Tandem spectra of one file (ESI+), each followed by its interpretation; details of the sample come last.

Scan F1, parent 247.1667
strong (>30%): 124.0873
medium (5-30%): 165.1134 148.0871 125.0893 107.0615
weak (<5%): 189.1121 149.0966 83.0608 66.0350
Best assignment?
Tentative composition C12H19N6+. (p = 0.74). Elutes at 9.2 min.
Fragment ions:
- m/z 107.0615 C6H7N2+
- m/z 124.0873 C6H10N3+
- m/z 148.0871 C8H10N3+ (C4H9N3 lost)
- m/z 165.1134 C8H13N4+ (C4H6N2 lost)

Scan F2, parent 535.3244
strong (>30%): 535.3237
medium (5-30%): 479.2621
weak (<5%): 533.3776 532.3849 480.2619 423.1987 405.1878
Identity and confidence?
Tentative composition C28H48NaO8+. This scan alone may not settle the call. (p = 0.85). Elutes at 6.5 min.
Fragment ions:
- m/z 405.1878 C20H30NaO7+
- m/z 423.1987 C20H32NaO8+
- m/z 479.2621 C24H40NaO8+ (C4H8 lost)
- m/z 535.3237 C28H48NaO8+ (precursor)

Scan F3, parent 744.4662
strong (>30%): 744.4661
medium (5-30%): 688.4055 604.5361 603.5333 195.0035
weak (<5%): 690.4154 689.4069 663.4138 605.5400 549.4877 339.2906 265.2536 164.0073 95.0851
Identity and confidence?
Mass differences fit C4H8 to 688.4055. Small ions: 95.0851 C7H11+. Elutes at 6.8 min.

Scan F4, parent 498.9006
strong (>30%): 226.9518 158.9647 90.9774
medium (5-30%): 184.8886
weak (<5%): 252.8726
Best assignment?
Probably not a sample metabolite as such: salt cluster ion, C7H3O10F6Na6+. (p = 0.96). Elutes at 9.2 min.

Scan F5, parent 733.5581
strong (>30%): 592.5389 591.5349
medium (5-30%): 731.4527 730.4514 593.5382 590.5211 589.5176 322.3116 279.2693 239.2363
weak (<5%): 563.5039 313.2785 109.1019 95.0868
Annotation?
Tentative composition C40H79NO8P+. What was isolated is the M+1 isotope of that ion. (p = 0.85). Elutes at 6.8 min.

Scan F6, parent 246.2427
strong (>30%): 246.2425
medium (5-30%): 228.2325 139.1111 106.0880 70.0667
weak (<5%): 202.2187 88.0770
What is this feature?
Likely formula C14H31NO2 ([M+H]+, ion C14H32NO2+). (p = 0.81). Elutes at 3.7 min.
Structure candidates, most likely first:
- 2-[decyl(2-hydroxyethyl)amino]ethanol, CCCCCCCCCCN(CCO)CCO as [M+H]+ 15%
- Myristic acid, CCCCCCCCCCCCCC(=O)O as [M+NH4]+ 3%
- none of these 82%
Fragment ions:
- m/z 88.0770 C4H10NO+
- m/z 228.2325 C14H30NO+ (H2O lost)
- m/z 246.2425 C14H32NO2+ (precursor)

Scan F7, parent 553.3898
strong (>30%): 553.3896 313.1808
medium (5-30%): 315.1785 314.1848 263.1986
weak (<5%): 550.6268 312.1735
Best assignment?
Likely formula C30H58O5S ([M+Na]+, ion C30H58NaO5S+). (p = 0.71). Elutes at 7.5 min.
Structure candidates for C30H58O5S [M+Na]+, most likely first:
- Didodecyl 3,3'-sulphinylbispropionate, CCCCCCCCCCCCOC(=O)CC[S+]([O-])CCC(=O)OCCCCCCCCCCCC 37%
- none of these 63%
Fragment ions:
- m/z 263.1986 C15H28NaO2+
- m/z 313.1808 C15H30NaO3S+
- m/z 553.3896 C30H58NaO5S+ (precursor)

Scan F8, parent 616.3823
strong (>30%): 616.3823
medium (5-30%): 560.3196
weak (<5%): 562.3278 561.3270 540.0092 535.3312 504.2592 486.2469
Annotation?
Mass differences fit C4H8 to 560.3196. Ranked ion formulas (unconfirmed): C28H59NO11P+, score 0.23; C33H55NNaO8+, score 0.11. Elutes at 6.4 min.

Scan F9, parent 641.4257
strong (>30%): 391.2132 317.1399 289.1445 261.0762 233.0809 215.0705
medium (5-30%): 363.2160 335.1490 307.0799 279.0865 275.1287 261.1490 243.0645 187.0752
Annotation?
Tentative composition C35H61O10+. Another ion of the same compound would help confirm this. (p = 0.63). Elutes at 6.8 min.
Fragment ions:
- m/z 187.0752 C12H11O2+
- m/z 215.0705 C13H11O3+
- m/z 233.0809 C13H13O4+
- m/z 261.0762 C14H13O5+
- m/z 261.1490 C16H21O3+
- m/z 275.1287 C16H19O4+
- m/z 279.0865 C14H15O6+
- m/z 289.1445 C17H21O4+
- m/z 317.1399 C18H21O5+
- m/z 335.1490 C18H23O6+

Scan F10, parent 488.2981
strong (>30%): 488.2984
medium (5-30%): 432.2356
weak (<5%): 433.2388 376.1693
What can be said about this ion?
Tentative composition C26H43NNaO6+. (p = 0.88). Elutes at 6.0 min.
Fragment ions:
- m/z 432.2356 C22H35NNaO6+ (C4H8 lost)
- m/z 488.2984 C26H43NNaO6+ (precursor)

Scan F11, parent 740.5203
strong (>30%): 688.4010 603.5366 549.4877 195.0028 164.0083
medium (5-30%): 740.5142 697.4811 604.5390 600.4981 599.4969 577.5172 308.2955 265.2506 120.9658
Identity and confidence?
Tentatively the lipid PE 34:1 (C39H76NO8P, [M+Na]+). (p = 0.68). Elutes at 6.8 min.
Fragment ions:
- m/z 164.0083 C2H8NNaO4P+
- m/z 195.0028 C3H9NaO6P+
- m/z 265.2506 C16H34NaO+
- m/z 308.2955 C20H38NO+
- m/z 577.5172 C35H70NaO4+
- m/z 603.5366 C37H72NaO4+
- m/z 697.4811 C37H71NaO8P+ (C2H5N lost)
- m/z 740.5142 C39H76NNaO8P+ (precursor)

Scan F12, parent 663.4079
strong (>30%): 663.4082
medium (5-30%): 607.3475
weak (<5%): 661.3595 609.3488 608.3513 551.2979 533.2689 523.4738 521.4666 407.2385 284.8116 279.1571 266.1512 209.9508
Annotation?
Tentative composition C35H60NaO10+. This scan alone may not settle the call. Elutes at 6.9 min.

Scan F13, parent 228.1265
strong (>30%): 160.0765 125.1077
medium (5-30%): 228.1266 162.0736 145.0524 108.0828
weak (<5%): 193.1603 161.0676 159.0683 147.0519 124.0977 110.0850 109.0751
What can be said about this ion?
Small ions: 125.1077 C7H13N2+. Ranked ion formulas (unconfirmed): C11H19ClN3+, score 0.10. Elutes at 4.0 min.

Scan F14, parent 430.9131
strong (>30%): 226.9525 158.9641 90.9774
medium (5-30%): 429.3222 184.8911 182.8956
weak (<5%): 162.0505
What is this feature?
Probably not a sample metabolite as such: salt cluster ion, C6H6O12Na7+. (p = 0.84). Elutes at 9.2 min.

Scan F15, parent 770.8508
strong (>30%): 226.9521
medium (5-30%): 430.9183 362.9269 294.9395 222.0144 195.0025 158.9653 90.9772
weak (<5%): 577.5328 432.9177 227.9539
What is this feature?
Probably not a sample metabolite as such: salt cluster ion, C11H7O18F6Na10+. This scan alone may not settle the call. (p = 0.88). Elutes at 9.3 min.

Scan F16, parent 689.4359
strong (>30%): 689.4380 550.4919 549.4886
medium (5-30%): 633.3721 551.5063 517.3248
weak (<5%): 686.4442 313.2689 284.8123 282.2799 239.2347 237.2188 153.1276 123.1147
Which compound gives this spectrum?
Tentative composition C34H57N8O7+. This spectrum alone may not be enough to confirm it. Some main peaks are unassigned, so the spectrum may be mixed. Elutes at 6.4 min.

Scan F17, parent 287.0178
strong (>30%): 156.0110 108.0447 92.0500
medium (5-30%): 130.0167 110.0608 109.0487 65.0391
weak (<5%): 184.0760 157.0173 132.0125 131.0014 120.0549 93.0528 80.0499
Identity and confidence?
Tentatively Sulfachloropyridazine, Nc1ccc(S(=O)(=O)Nc2ccc(Cl)nn2)cc1 (C10H9ClN4O2S, [M+H]+). What was isolated is the M+2 isotope of that ion. (p = 0.59). Elutes at 3.0 min.

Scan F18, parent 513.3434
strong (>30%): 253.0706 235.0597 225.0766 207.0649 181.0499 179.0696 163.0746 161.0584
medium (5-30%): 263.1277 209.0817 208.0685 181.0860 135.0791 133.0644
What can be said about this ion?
Tentative composition C28H49O8+. Another ion of the same compound would help confirm this. (p = 0.75). Elutes at 6.5 min.
Fragment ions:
- m/z 133.0644 C9H9O+
- m/z 181.0499 C9H9O4+
- m/z 181.0860 C10H13O3+
- m/z 207.0649 C11H11O4+
- m/z 209.0817 C11H13O4+
- m/z 225.0766 C11H13O5+
- m/z 253.0706 C12H13O6+
- m/z 263.1277 C15H19O4+

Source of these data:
Acquired on: impact HD
Run type: blank
Study: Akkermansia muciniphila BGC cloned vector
Keywords: Gut microbiome, Akkermansia muciniphila
